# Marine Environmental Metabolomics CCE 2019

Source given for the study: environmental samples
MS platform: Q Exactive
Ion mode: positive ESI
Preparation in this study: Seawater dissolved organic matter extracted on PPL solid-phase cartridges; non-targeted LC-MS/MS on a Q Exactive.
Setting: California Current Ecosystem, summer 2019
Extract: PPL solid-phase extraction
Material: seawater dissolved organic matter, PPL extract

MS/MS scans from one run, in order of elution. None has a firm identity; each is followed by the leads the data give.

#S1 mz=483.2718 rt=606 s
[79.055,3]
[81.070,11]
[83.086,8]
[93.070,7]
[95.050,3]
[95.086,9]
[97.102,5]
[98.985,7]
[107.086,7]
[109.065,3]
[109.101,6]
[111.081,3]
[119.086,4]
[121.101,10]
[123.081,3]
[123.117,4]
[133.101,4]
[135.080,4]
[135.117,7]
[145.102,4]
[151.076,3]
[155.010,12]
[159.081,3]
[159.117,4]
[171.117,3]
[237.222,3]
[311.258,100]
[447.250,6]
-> The ion is C22H44O9P+.

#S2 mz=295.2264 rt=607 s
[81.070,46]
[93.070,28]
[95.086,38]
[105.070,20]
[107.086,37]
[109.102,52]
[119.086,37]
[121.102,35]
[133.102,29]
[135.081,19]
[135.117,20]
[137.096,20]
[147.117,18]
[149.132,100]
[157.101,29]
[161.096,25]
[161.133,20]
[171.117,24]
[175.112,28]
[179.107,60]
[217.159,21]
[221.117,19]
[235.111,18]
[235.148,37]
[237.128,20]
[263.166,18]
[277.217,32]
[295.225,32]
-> Ion C18H31O3+, likely [M+H]+ of C18H30O3; structure open.
Peak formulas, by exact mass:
- 295.225 C18H31O3+ precursor
- 277.217 C18H29O2+
- 217.159 C15H21O+
- 179.107 C11H15O2+
- 161.133 C12H17+
- 161.096 C11H13O+
- 149.132 C11H17+
- 147.117 C11H15+
- 137.096 C9H13O+
- 135.117 C10H15+
- 135.081 C9H11O+
- 133.102 C10H13+
- 121.102 C9H13+
- 119.086 C9H11+
- 109.102 C8H13+
- 107.086 C8H11+
- 105.070 C8H9+
- 95.086 C7H11+
- 93.070 C7H9+
- 81.070 C6H9+

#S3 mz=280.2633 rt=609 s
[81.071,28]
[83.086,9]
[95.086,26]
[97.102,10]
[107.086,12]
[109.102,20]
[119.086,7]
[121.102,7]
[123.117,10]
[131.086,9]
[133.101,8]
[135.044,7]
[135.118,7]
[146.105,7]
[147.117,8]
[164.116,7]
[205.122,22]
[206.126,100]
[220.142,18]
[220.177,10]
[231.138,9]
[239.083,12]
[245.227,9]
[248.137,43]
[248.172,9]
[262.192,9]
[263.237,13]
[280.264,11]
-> Tentative composition C18H34NO+.

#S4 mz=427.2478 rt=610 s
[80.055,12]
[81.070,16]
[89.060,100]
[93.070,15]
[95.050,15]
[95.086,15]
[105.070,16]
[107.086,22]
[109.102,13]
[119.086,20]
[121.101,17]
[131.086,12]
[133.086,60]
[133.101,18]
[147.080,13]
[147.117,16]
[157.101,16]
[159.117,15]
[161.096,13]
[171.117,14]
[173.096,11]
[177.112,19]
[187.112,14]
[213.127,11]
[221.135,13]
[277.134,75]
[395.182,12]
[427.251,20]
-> Tentative composition C26H35O5+.
Peak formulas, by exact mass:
- 427.251 C26H35O5+ precursor
- 213.127 C15H17O+
- 187.112 C13H15O+
- 171.117 C13H15+
- 161.096 C11H13O+
- 159.117 C12H15+
- 147.117 C11H15+
- 147.080 C10H11O+
- 133.101 C10H13+
- 131.086 C10H11+
- 121.101 C9H13+
- 119.086 C9H11+
- 109.102 C8H13+
- 107.086 C8H11+
- 105.070 C8H9+
- 95.086 C7H11+
- 95.050 C6H7O+
- 93.070 C7H9+
- 81.070 C6H9+

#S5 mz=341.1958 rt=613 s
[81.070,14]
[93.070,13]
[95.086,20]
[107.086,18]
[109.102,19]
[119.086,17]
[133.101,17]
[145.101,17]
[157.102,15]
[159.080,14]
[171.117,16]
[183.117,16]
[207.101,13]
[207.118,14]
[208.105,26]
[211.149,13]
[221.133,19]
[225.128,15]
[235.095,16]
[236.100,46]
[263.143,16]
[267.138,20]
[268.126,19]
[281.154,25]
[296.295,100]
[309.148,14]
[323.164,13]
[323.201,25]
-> The ion is C18H29O6+. Another ion of the same compound would help confirm this.
Peak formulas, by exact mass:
- 225.128 C16H17O+
- 221.133 C17H17+
- 211.149 C16H19+
- 207.118 C16H15+
- 183.117 C14H15+
- 171.117 C13H15+
- 159.080 C11H11O+
- 145.101 C11H13+
- 133.101 C10H13+
- 119.086 C9H11+
- 109.102 C8H13+
- 107.086 C8H11+
- 95.086 C7H11+
- 93.070 C7H9+
- 81.070 C6H9+

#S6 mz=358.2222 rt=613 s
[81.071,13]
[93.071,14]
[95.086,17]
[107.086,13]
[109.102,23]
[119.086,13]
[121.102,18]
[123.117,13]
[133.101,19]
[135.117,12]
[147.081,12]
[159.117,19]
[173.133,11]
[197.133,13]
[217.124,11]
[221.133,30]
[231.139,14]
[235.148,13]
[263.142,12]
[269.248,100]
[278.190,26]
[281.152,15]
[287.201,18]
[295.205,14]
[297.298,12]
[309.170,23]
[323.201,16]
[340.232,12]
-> The ion is C18H32NO6+. This scan alone may not settle the call.

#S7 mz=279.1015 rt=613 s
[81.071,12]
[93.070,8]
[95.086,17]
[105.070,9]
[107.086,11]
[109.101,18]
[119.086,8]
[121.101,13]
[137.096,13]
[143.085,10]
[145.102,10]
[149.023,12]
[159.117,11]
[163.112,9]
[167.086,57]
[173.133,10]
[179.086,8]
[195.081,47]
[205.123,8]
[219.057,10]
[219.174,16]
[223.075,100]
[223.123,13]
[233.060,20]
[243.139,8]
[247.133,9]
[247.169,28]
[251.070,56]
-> Ion C18H15O3+, likely [M+H]+ of C18H14O3; structure open.
Chance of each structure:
- 2-ethoxy-3-phenylnaphthalene-1,4-dione, CCOC1=C(c2ccccc2)C(=O)c2ccccc2C1=O as [M+H]+: 0.49
- 2-ethoxy-6-phenylnaphthalene-1,4-dione, CCOC1=CC(=O)c2cc(-c3ccccc3)ccc2C1=O as [M+H]+: 0.07
- ethyl 2-[3-(2-hydroxyphenyl)prop-2-enoyl]benzoate, CCOC(=O)c1ccccc1C(=O)C=Cc1ccccc1O as [M+H-H2O]+: 0.04
- CCOC1=C(c2ccccc2)C(=O)C(=O)c2ccccc21 as [M+H]+ (in silico): 0.03
- none of these: 0.37
Peak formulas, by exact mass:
- 251.070 C16H11O3+
- 233.060 C16H9O2+
- 223.075 C15H11O2+
- 195.081 C14H11O+
- 179.086 C14H11+
- 167.086 C13H11+
- 149.023 C8H5O3+
- 143.085 C11H11+
- 105.070 C8H9+
- 93.070 C7H9+
- 81.071 C6H9+

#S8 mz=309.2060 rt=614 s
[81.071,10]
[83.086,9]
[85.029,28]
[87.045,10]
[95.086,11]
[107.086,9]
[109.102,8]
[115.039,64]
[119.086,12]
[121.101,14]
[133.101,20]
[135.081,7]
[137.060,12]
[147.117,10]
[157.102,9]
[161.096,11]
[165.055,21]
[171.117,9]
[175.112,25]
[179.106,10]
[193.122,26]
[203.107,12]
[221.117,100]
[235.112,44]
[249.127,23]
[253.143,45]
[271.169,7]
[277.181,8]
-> Ion C18H29O4+, likely [M+H]+ of C18H28O4; structure open.
Peak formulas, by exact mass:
- 277.181 C17H25O3+
- 253.143 C14H21O4+
- 193.122 C12H17O2+
- 175.112 C12H15O+
- 165.055 C9H9O3+
- 161.096 C11H13O+
- 147.117 C11H15+
- 137.060 C8H9O2+
- 135.081 C9H11O+
- 133.101 C10H13+
- 121.101 C9H13+
- 119.086 C9H11+
- 115.039 C5H7O3+
- 109.102 C8H13+
- 107.086 C8H11+
- 95.086 C7H11+
- 87.045 C4H7O2+
- 85.029 C4H5O2+
- 83.086 C6H11+
- 81.071 C6H9+

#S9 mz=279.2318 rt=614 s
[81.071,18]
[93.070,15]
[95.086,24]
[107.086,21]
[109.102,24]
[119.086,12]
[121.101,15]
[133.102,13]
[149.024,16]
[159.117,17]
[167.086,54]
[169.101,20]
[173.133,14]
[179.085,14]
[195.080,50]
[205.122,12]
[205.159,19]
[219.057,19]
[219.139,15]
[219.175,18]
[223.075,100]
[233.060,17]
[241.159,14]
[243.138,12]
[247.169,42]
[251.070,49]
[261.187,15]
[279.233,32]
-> The ion is C18H31O2+. This scan alone may not settle the call. Much of the strong signal is not assigned to this ion.

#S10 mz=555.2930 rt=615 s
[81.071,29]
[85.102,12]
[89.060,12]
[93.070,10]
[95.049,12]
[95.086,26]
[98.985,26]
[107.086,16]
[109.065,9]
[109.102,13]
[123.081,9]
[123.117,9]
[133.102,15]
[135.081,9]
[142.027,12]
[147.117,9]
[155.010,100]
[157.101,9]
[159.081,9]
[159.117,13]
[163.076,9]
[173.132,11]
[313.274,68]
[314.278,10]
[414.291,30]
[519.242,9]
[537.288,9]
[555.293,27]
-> Probably LPI 16:0, C25H49O12P, as [M+H-H2O]+. This scan alone may not settle the call.
Peak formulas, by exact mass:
- 555.293 C25H48O11P+ precursor
- 173.132 C13H17+
- 163.076 C10H11O2+
- 159.117 C12H15+
- 159.081 C11H11O+
- 155.010 C3H8O5P+
- 147.117 C11H15+
- 142.027 C6H6O4+•
- 135.081 C9H11O+
- 133.102 C10H13+
- 123.117 C9H15+
- 123.081 C8H11O+
- 109.102 C8H13+
- 109.065 C7H9O+
- 107.086 C8H11+
- 98.985 H4O4P+
- 95.086 C7H11+
- 95.049 C6H7O+
- 93.070 C7H9+
- 89.060 C4H9O2+
- 85.102 C6H13+
- 81.071 C6H9+

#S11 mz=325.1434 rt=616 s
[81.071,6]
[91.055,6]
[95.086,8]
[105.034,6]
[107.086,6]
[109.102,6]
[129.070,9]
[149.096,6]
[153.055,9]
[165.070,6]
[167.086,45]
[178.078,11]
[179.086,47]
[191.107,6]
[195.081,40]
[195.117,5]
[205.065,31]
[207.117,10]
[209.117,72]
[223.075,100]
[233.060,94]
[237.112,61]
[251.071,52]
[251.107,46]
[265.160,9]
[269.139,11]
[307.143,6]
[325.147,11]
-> Ion C20H21O4+, likely [M+H]+ of C20H20O4; structure open.
Peak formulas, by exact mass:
- 325.147 C20H21O4+ precursor
- 251.107 C17H15O2+
- 251.071 C16H11O3+
- 223.075 C15H11O2+
- 209.117 C12H17O3+
- 207.117 C16H15+
- 205.065 C15H9O+
- 195.117 C15H15+
- 195.081 C14H11O+
- 191.107 C12H15O2+
- 179.086 C14H11+
- 178.078 C14H10+•
- 167.086 C13H11+
- 165.070 C13H9+
- 153.055 C8H9O3+
- 149.096 C10H13O+
- 129.070 C10H9+
- 109.102 C8H13+
- 107.086 C8H11+
- 105.034 C7H5O+
- 95.086 C7H11+
- 91.055 C7H7+
- 81.071 C6H9+

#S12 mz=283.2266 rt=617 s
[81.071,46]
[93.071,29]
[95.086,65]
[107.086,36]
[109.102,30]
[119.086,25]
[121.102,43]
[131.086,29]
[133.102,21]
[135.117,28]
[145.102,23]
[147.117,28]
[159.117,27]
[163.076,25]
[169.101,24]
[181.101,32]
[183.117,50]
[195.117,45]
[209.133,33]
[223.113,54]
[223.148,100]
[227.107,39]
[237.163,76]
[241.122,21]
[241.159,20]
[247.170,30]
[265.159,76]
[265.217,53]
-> The ion is C17H31O3+.

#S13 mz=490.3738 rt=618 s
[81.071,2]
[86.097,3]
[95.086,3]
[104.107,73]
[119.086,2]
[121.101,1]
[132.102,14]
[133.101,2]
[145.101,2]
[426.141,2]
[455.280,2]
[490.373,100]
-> [M+H]+ of C26H51NO7; a weak lead is LDGCC 16:0, CCCCCCCCCCCCCCCC(=O)OCC(O)COC(OCC[N+](C)(C)C)C(=O)[O-] or something close to it.
Chance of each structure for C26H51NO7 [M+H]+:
- LDGCC 16:0, CCCCCCCCCCCCCCCC(=O)OCC(O)COC(OCC[N+](C)(C)C)C(=O)[O-]: 0.69
- none of these: 0.31
Peak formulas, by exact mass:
- 490.373 C26H52NO7+ precursor
- 132.102 C6H14NO2+
- 104.107 C5H14NO+

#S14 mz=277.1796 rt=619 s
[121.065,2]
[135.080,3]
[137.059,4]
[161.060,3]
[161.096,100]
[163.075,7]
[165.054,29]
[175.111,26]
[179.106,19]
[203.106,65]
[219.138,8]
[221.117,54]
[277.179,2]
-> The ion is C17H25O3+. This scan alone may not settle the call.
Peak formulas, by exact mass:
- 277.179 C17H25O3+ precursor
- 179.106 C11H15O2+
- 175.111 C12H15O+
- 165.054 C9H9O3+
- 163.075 C10H11O2+
- 161.096 C11H13O+
- 137.059 C8H9O2+

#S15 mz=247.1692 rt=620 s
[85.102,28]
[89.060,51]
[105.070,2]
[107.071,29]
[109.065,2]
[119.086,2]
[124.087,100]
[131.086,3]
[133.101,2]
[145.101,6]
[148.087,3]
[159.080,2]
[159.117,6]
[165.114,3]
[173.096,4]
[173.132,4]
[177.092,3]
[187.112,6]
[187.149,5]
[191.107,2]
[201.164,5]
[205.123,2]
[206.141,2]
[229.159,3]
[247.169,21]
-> The ion is C16H23O2+.

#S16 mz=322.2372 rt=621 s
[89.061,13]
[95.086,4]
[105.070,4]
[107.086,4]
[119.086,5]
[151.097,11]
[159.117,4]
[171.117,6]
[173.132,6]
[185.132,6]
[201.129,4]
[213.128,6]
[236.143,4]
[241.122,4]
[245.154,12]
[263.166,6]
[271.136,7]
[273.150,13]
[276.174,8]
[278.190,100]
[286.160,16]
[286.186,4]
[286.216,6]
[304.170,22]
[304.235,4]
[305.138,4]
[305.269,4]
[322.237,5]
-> Ion C19H32NO3+, likely [M+NH4]+ of C19H28O3; structure open.

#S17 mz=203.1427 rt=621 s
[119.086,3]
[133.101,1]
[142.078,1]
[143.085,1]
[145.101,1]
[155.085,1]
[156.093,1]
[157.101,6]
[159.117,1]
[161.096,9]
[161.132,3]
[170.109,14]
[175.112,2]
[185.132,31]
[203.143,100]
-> Ion C14H19O+, likely [M+H]+ of C14H18O; structure open.
Peak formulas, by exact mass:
- 203.143 C14H19O+ precursor
- 185.132 C14H17+
- 175.112 C12H15O+
- 170.109 C13H14+•
- 161.132 C12H17+
- 161.096 C11H13O+
- 159.117 C12H15+
- 143.085 C11H11+
- 119.086 C9H11+

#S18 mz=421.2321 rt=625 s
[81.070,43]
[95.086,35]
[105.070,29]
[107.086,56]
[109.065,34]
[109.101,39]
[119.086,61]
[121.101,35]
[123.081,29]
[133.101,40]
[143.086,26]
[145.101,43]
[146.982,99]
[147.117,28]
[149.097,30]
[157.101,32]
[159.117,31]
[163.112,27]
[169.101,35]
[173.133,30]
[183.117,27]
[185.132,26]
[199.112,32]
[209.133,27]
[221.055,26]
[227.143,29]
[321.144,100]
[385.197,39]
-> Formula candidates: C18H39NaO7P+, score 0.55. Top candidate: [M+Na]+ of C18H39O7P. Under C18H39NaO7P+: fragment formulas: 321.144 C12H27NaO6P+, 227.143 C16H19O+, 221.055 C6H15NaO5P+, 209.133 C16H17+, 199.112 C14H15O+, 185.132 C14H17+, 183.117 C14H15+, 173.133 C13H17+, 169.101 C13H13+, 163.112 C11H15O+, 159.117 C12H15+, 149.097 C10H13O+, 147.117 C11H15+, 146.982 C2H5NaO4P+, 145.101 C11H13+, 143.086 C11H11+, 133.101 C10H13+, 123.081 C8H11O+, 121.101 C9H13+, 119.086 C9H11+, 109.101 C8H13+, 109.065 C7H9O+, 107.086 C8H11+, 105.070 C8H9+, 95.086 C7H11+, 81.070 C6H9+. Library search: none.

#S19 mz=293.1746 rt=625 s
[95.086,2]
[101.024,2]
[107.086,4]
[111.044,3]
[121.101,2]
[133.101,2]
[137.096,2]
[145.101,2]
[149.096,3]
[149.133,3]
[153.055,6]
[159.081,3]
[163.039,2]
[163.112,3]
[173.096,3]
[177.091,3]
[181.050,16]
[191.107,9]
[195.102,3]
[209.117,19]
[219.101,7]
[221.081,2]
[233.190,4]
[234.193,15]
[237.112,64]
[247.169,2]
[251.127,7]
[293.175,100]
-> Tentative composition C17H25O4+.
Peak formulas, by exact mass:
- 293.175 C17H25O4+ precursor
- 237.112 C13H17O4+
- 219.101 C13H15O3+
- 209.117 C12H17O3+
- 195.102 C11H15O3+
- 191.107 C12H15O2+
- 181.050 C9H9O4+
- 177.091 C11H13O2+
- 163.112 C11H15O+
- 159.081 C11H11O+
- 153.055 C8H9O3+
- 149.133 C11H17+
- 149.096 C10H13O+
- 111.044 C6H7O2+
- 107.086 C8H11+
